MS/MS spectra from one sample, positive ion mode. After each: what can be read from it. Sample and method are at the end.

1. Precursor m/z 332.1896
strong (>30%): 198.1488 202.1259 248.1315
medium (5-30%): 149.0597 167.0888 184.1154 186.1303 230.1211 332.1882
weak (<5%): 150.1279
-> C16H30NO4S+; most likely C16H29NO4S as [M+H]+. No structure assigned. (p = 0.88). RT 223 s.
Peaks: 332.1882 C16H30NO4S+ precursor; 248.1315 C11H22NO3S+ (C5H8O lost); 230.1211 C11H20NO2S+; 202.1259 C10H20NOS+; 198.1488 C11H20NO2+; 186.1303 C10H20NS+; 184.1154 C10H18NS+; 167.0888 C10H15S+; 150.1279 C10H16N+; 149.0597 C9H9O2+

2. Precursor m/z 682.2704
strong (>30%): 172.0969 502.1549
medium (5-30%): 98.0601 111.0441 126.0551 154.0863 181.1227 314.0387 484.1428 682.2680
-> By mass alone: 172.0969 C8H14NO3+, 154.0863 C8H12NO2+, 126.0551 C6H8NO2+, 111.0441 C6H7O2+, 98.0601 C5H8NO+. RT 225 s.

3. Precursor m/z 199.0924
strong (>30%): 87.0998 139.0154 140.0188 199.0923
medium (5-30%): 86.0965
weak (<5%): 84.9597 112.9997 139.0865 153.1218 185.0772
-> Ion formula C6H17NO4P+; adduct and structure open. The selected precursor is its M+1 isotope peak. RT 22 s.

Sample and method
Species: Tunicata
Mass spectrometer: 6545 Q-TOF LC/MS
Preparation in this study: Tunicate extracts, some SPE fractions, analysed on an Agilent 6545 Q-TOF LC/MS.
Material: tunicate
Method: Agilent 6545 Q-TOF LC/MS
Project: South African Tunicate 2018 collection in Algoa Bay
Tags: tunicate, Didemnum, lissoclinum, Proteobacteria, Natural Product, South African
